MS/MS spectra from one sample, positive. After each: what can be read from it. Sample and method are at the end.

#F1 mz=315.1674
95.0859  11 <C7H11+> / 105.0702  21 <C8H9+> / 107.0857  14 <C8H11+> / 119.0853  10 <C9H11+> / 131.0848  24 <C10H11+> / 133.1015  12 <C10H13+> / 145.1012  12 <C11H13+> / 148.0736  10 <C7H11NNaO+> / 157.1008  20 <C12H13+> / 159.1168  9 <C12H15+> / 171.1168  9 <C13H15+> / 211.1478  11 / 225.1633  9 / 251.1790  15 / 269.1901  21 / 297.1847  27 / 297.2194  10 / 315.1669  100 <C16H24N2NaO3+ (precursor)>.
Interpretation: Likely formula C16H24N2O3 ([M+Na]+, ion C16H24N2NaO3+). This ion alone may not settle the call. RT 3.1 min.

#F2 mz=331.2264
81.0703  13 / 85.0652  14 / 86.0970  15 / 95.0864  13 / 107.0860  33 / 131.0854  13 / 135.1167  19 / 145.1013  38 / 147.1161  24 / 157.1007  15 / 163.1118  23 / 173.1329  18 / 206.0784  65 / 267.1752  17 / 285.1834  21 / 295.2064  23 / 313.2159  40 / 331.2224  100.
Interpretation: Losses from the precursor: H2O to 313.2159, 2 H2O to 295.2064. By mass alone: 173.1329 C13H17+, 163.1118 C11H15O+, 145.1013 C11H13+, 135.1167 C10H15+, 131.0854 C10H11+, 107.0860 C8H11+, 86.0970 C5H12N+, 85.0652 C5H9O+, 81.0703 C6H9+. Possible markers: 86.0970 (leucine or isoleucine immonium). No confident formula. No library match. RT 3.3 min.

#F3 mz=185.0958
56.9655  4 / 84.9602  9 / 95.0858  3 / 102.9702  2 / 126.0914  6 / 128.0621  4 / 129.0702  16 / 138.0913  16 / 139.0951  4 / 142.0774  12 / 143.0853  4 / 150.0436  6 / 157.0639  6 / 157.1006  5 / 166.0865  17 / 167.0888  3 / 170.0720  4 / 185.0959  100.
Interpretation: Best ion formula, uncertain: C13H13O+. RT 3.4 min.

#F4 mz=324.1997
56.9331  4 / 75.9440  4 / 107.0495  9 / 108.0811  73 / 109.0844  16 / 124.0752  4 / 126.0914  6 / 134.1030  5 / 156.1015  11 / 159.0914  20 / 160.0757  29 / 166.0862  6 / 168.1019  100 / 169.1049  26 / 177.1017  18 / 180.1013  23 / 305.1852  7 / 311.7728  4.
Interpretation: By mass alone: 126.0914 C7H12NO+, 108.0811 C7H10N+, 107.0495 C7H7O+. Tentative formulas, best first: C18H30NO2S+ (score 0.43, explains 52%). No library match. RT 3.4 min.

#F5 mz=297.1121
105.0703  5 <C8H9+> / 107.0494  5 <C7H7O+> / 126.0916  4 / 133.0648  100 <C9H9O+> / 149.0594  9 <C9H9O2+> / 165.0542  12 <C9H9O3+> / 261.0896  3 / 279.1001  9 / 279.2106  5 / 297.1118  30 <C18H17O4+ (precursor)>.
Interpretation: Composition C18H17O4+; not identified further. RT 3.6 min.
Possible structures for C18H18O5 [M+H-H2O]+ (probability): 4-Hydroxyenterolactone, O=C1OCC(Cc2cccc(O)c2)C1Cc1ccc(O)c(O)c1: 24%; 5-Hydroxyenterolactone, O=C1OCC(Cc2cccc(O)c2)C1Cc1cc(O)cc(O)c1: 20%; 6-Hydroxyenterolactone, O=C1OCC(Cc2cccc(O)c2)C1Cc1cc(O)ccc1O: 9%; 2-Hydroxyenterolactone, O=C1OCC(Cc2cccc(O)c2)C1Cc1cccc(O)c1O: 4%; other: 43%

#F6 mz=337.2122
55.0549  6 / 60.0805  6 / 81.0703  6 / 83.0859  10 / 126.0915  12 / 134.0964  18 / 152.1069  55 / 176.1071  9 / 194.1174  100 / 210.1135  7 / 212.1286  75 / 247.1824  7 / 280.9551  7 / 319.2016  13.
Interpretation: Best ion formula, uncertain: C21H30NaO2+. This ion alone may not settle the call. Some main peaks are unassigned, so the spectrum may be mixed. RT 3.7 min.

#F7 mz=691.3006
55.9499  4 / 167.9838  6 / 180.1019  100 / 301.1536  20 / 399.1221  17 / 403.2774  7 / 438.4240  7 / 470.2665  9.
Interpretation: Tentative formulas, best first: C33H47N4O10S+ (score 0.09, explains 85%). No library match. RT 3.8 min.

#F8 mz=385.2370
93.0702  6 <C7H9+> / 107.0857  8 <C8H11+> / 119.0861  6 <C9H11+> / 145.1011  8 <C11H13+> / 159.1166  10 <C12H15+> / 161.1323  7 <C12H17+> / 195.1169  14 <C15H15+> / 197.1320  10 <C15H17+> / 199.1475  6 <C15H19+> / 225.1278  8 <C16H17O+> / 243.1369  8 / 321.2208  43 <C23H29O+> / 331.2038  11 / 339.2310  25 / 349.2158  30 <C24H29O2+> / 367.2260  58 / 368.2318  9 / 385.2386  100 <C24H33O4+ (precursor)>.
Interpretation: Composition C24H33O4+; not identified further. Class: Steroids and steroid derivatives. RT 3.8 min.
Possible structures for C24H34O5 [M+H-H2O]+ (probability): Dehydrocholic acid, CC(CCC(=O)O)C1CCC2C3C(=O)CC4CC(=O)CCC4(C)C3CC(=O)C12C: 20%; 3,12,15-Trioxo-5beta-cholan-24-oic Acid, CC(CCC(=O)O)C1CC(=O)C2C3CCC4CC(=O)CCC4(C)C3CC(=O)C12C: 7%; other: 73%

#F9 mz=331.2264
81.0705  12 <C6H9+> / 83.0861  15 <C6H11+> / 93.0704  13 <C7H9+> / 95.0861  12 <C7H11+> / 105.0701  9 <C8H9+> / 119.0855  11 <C9H11+> / 121.1012  11 <C9H13+> / 145.1015  9 <C11H13+> / 147.1167  18 <C11H15+> / 173.0955  10 <C12H13O+> / 173.1322  10 <C13H17+> / 175.1113  18 <C12H15O+> / 267.1752  9 <C19H23O+> / 271.2033  10 / 285.1852  9 <C19H25O2+> / 295.2056  15 <C21H27O+> / 313.2164  22 <C21H29O2+> / 331.2265  100 <C21H31O3+ (precursor)>.
Interpretation: Likely formula C21H30O3 ([M+H]+, ion C21H31O3+). RT 3.8 min.
Possible structures (probability): Bezisterim, C#CC1(O)CCC2C3C(O)C=C4CC(O)CCC4(C)C3CCC21C as [M+H]+: 41%; 4beta,5beta-Epoxypregnane-3,20-dione, CC(=O)C1CCC2C3CCC45OC4C(=O)CCC5(C)C3CCC12C as [M+H]+: 6%; Alfadolone, CC12CC(=O)C3C(CCC4CC(O)CCC43C)C1CCC2C(=O)CO as [M+H-H2O]+: 6%; CC(=O)C1(O)CCC2C3CCC4CC(O)CCC4(C)C3C(=O)CC21C as [M+H-H2O]+: 6%; other: 41%

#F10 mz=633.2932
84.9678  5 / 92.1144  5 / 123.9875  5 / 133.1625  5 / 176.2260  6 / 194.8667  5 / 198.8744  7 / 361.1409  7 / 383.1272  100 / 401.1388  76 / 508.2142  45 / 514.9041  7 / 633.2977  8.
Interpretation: Tentative formulas, best first: C37H42N2NaO6+ (score 0.16, explains 64%). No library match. RT 3.9 min.

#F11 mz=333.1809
120.0811  6 <C8H10N+> / 145.1010  4 <C11H13+> / 147.1165  5 <C11H15+> / 149.1325  4 <C11H17+> / 162.0911  5 <C10H12NO+> / 228.1252  5 / 242.1418  5 / 243.1482  7 / 245.1284  10 <C14H17N2O2+> / 257.1646  100 <C16H21N2O+> / 258.1684  7 / 260.1526  5 / 269.1909  5 / 297.1844  6 / 301.1539  30 / 302.1607  12 / 315.1957  9 / 333.1760  42.
Interpretation: Likely formula C18H24N2O4 ([M+H]+, ion C18H25N2O4+). RT 3.9 min.

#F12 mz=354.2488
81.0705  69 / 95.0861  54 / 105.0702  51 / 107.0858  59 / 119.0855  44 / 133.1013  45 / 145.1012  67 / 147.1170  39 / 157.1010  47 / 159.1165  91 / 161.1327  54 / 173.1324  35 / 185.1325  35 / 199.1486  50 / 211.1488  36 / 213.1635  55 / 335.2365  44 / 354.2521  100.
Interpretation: Tentative formulas, best first: C16H36NO7+ (score 0.66, explains 76%). Assuming C16H36NO7+: assigned ions: 185.1325 C14H17+, 173.1324 C13H17+, 161.1327 C12H17+, 159.1165 C12H15+, 157.1010 C12H13+, 147.1170 C11H15+, 145.1012 C11H13+, 133.1013 C10H13+, 119.0855 C9H11+, 107.0858 C8H11+, 105.0702 C8H9+, 95.0861 C7H11+, 81.0705 C6H9+. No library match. RT 4.0 min.

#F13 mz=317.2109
83.0861  11 <C6H11+> / 95.0859  14 <C7H11+> / 105.0703  9 <C8H9+> / 107.0860  11 <C8H11+> / 121.1009  9 <C9H13+> / 131.0855  12 <C10H11+> / 133.1010  13 <C10H13+> / 145.1013  8 <C11H13+> / 147.1171  15 <C11H15+> / 157.1014  9 <C12H13+> / 159.1164  9 <C12H15+> / 165.0917  8 <C10H13O2+> / 175.1115  10 <C12H15O+> / 253.1944  17 / 271.2058  22 <C19H27O+> / 299.1997  9 / 299.2339  10 / 317.2105  100 <C20H29O3+ (precursor)>.
Interpretation: Likely formula C20H28O3 ([M+H]+, ion C20H29O3+). RT 4.2 min.
Possible structures for C20H28O3 [M+H]+ (probability): 12-hydroxy-kaura-9(11),16-dien-18-oic acid, C=C1CC23CCC4C(C)(C(=O)O)CCCC4(C)C2=CC(O)C1C3: 9%; C=C1C(=O)C23CCC1CC2C1(C)CCCC(C)(C(=O)O)C1CC3: 6%; C=C1C(=O)C23CCC4C(C)(C(=O)O)CCCC4(C)C2CCC1C3: 3%; other: 82%

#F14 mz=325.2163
81.0703  10 <C6H9+> / 107.0856  11 <C8H11+> / 133.1013  9 <C10H13+> / 145.1012  11 <C11H13+> / 147.1165  11 <C11H15+> / 157.1011  15 <C12H13+> / 159.1164  22 <C12H15+> / 180.1018  55 / 197.1324  12 <C15H17+> / 209.1322  10 <C16H17+> / 211.1479  13 <C16H19+> / 240.0537  17 / 251.1785  37 / 267.1745  15 <C19H23O+> / 297.2211  13 <C21H29O+> / 307.2050  24 <C22H27O+> / 307.2419  18 / 325.2153  100 <C22H29O2+ (precursor)>.
Interpretation: Composition C22H29O2+; not identified further. RT 4.3 min.

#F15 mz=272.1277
95.0858  8 <C7H11+> / 105.0701  6 <C8H9+> / 107.0859  6 <C8H11+> / 119.0859  8 <C9H11+> / 133.1015  6 <C10H13+> / 145.1011  13 <C11H13+> / 147.1167  11 <C11H15+> / 148.0752  11 <C9H10NO+> / 159.1168  11 <C12H15+> / 161.1323  10 / 171.1162  6 <C13H15+> / 173.1320  9 <C13H17+> / 201.1640  8 / 213.1631  7 / 253.1957  20 / 254.1982  7 / 255.2102  9 / 272.1277  100 <C16H18NO3+ (precursor)>.
Interpretation: Likely formula C16H17NO3 ([M+H]+, ion C16H18NO3+). RT 4.5 min.

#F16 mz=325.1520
81.0702  7 <C6H9+> / 83.0859  7 <C6H11+> / 93.0701  8 <C7H9+> / 105.0703  7 <C8H9+> / 107.0857  7 <C8H11+> / 109.1013  9 <C8H13+> / 121.1013  7 <C9H13+> / 123.0803  10 <C8H11O+> / 131.0858  7 <C10H11+> / 135.1171  10 <C10H15+> / 145.1013  15 <C11H13+> / 147.1166  17 <C11H15+> / 159.1166  10 <C12H15+> / 161.1317  14 <C12H17+> / 199.1483  10 <C15H19+> / 211.1480  7 <C16H19+> / 307.2427  24 / 325.1518  100 <C17H22N2NaO3+ (precursor)>.
Interpretation: Likely formula C17H22N2O3 ([M+Na]+, ion C17H22N2NaO3+). This ion alone may not settle the call. RT 4.6 min.

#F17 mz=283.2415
81.0704  13 <C6H9+> / 95.0860  10 <C7H11+> / 105.0702  8 <C8H9+> / 107.0494  7 / 109.1015  8 <C8H13+> / 121.1013  6 <C9H13+> / 131.0856  9 <C10H11+> / 133.1011  7 <C10H13+> / 135.1171  8 <C10H15+> / 159.1170  11 <C12H15+> / 173.1324  8 <C13H17+> / 187.1477  9 <C14H19+> / 201.1635  8 <C15H21+> / 213.1636  7 <C16H21+> / 227.1065  14 / 227.1786  8 / 237.1636  41 / 283.2416  100 <C21H31+ (precursor)>.
Interpretation: Best ion formula, uncertain: C21H31+. RT 4.6 min.

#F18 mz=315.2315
81.0705  15 <C6H9+> / 83.0861  7 <C6H11+> / 95.0857  8 <C7H11+> / 105.0700  10 <C8H9+> / 107.0860  14 <C8H11+> / 109.1014  7 <C8H13+> / 147.1166  14 <C11H15+> / 161.1310  8 / 175.1112  13 <C12H15O+> / 185.1334  7 <C14H17+> / 252.2681  22 / 255.2094  14 / 269.1909  9 <C19H25O+> / 270.2796  22 / 271.2060  11 <C19H27O+> / 297.2212  19 <C21H29O+> / 298.2727  12 / 315.2308  100 <C21H31O2+ (precursor)>.
Interpretation: Composition C21H31O2+; not identified further. Class: Steroids and steroid derivatives. RT 4.8 min.
Possible structures (probability): Alfaxalone, CC(=O)C1CCC2C3CCC4CC(O)CCC4(C)C3C(=O)CC12C as [M+H-H2O]+: 28%; 16-Dehydropregnenolone, CC(=O)C1=CCC2C3CC=C4CC(O)CCC4(C)C3CCC12C as [M+H]+: 9%; 17alpha-hydroxypregnenolone, CC(=O)C1(O)CCC2C3CC=C4CC(O)CCC4(C)C3CCC21C as [M+H-H2O]+: 9%; CC(=O)C1=CCC2C3CCC4CCCCC4(C)C3C(=O)CC12C as [M+H]+: 8%; other: 46%

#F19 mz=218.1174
101.9311  6 / 158.0963  73 <C11H12N+> / 172.1121  12 <C12H14N+> / 200.1071  21 <C13H14NO+> / 218.1176  100 <C13H16NO2+ (precursor)>.
Interpretation: Likely formula C13H15NO2 ([M+H]+, ion C13H16NO2+). RT 4.8 min.
Possible structures for C13H15NO2 [M+H]+ (probability): 3-(2,3-dimethylindol-1-yl)propanoic acid, Cc1c(C)n(CCC(=O)O)c2ccccc12: 25%; other: 75%

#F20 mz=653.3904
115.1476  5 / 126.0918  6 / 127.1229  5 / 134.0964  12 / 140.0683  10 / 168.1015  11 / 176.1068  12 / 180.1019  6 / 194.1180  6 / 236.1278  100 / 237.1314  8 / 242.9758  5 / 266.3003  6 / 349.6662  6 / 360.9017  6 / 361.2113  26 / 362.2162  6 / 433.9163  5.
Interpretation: By mass alone: 134.0964 C9H12N+, 126.0918 C7H12NO+. No confident formula. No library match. RT 4.9 min.

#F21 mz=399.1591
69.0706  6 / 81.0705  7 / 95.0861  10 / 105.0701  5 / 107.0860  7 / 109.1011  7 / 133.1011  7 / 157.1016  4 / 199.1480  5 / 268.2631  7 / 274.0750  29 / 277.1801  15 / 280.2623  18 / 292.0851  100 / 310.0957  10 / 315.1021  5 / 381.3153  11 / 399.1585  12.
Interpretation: By mass alone: 133.1011 C10H13+, 109.1011 C8H13+, 107.0860 C8H11+, 95.0861 C7H11+, 81.0705 C6H9+. No confident formula. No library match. RT 4.9 min.

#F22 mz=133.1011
73.9116  3 / 89.0026  5 / 91.0547  28 <C7H7+> / 92.9010  5 / 101.8696  4 / 105.0701  89 <C8H9+> / 106.0737  5 / 115.0540  5 / 122.0192  4 / 130.0095  5 / 131.0847  6 / 133.1012  100 <C10H13+ (precursor)>.
Interpretation: Likely formula C10H14O ([M+H-H2O]+, ion C10H13+). A better scan would help confirm this. RT 5.0 min.

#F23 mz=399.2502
81.0706  25 <C6H9+> / 93.0702  8 <C7H9+> / 95.0859  15 <C7H11+> / 105.0703  11 <C8H9+> / 107.0857  12 <C8H11+> / 109.1014  20 <C8H13+> / 121.1014  9 <C9H13+> / 133.1011  7 <C10H13+> / 135.1166  12 <C10H15+> / 145.1012  11 <C11H13+> / 147.1165  12 <C11H15+> / 157.1008  7 <C12H13+> / 159.1162  12 <C12H15+> / 161.1324  11 <C12H17+> / 173.1323  12 <C13H17+> / 255.2103  10 <C19H27+> / 381.3151  15 / 399.2489  100 <C23H36NaO4+ (precursor)>.
Interpretation: Best ion formula, uncertain: C23H36NaO4+. This ion alone may not settle the call. RT 5.1 min.

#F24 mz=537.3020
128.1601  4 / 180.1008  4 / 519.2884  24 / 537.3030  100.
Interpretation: Best ion formula, uncertain: C27H46NaO9+. A better scan would help confirm this. RT 5.2 min.

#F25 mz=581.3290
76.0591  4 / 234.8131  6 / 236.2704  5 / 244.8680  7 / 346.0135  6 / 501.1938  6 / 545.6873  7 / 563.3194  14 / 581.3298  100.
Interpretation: Composition C29H50NaO10+; not identified further. This ion alone may not settle the call. RT 5.2 min.

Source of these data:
Source: Rattus norvegicus
Mass spectrometer: Q Exactive
Study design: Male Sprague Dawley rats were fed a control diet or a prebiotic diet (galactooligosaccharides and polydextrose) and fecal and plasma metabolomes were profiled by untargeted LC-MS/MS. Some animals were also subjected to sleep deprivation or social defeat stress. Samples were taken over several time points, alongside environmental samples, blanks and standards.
Run details: strain: Sprague Dawley; material: feces; latitude and longitude as deposited: 42.06 N, 87.67 W; extract: methanol-water methanol-water (1:1); sleep: ad libitum; treatment: control diet; method: C18 reverse phase, positive mode, Q Exactive; time: time point 3
Title: ONR Primary - Stool and Plasma
Tags: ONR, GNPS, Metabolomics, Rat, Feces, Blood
